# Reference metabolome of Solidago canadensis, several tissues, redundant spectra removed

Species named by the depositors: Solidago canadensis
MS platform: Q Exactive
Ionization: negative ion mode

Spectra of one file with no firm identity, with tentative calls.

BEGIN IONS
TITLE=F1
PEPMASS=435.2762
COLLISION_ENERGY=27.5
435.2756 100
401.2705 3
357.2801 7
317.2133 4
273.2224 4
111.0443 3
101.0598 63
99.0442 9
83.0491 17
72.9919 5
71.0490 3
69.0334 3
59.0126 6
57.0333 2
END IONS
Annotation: Formula candidates: C26H35N4O2- (78% of fragment height).

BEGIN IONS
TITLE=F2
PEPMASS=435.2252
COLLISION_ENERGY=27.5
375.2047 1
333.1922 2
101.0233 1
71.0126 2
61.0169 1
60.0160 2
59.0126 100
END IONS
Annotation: Formula candidates: C21H31N4O6- (92% of fragment height).

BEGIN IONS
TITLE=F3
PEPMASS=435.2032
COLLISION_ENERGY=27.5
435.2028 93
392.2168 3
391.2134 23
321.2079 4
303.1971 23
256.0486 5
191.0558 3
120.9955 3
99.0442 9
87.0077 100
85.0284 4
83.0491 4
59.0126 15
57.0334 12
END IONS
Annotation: Likely formula C23H32O8 ([M-H]-, ion C23H31O8-).
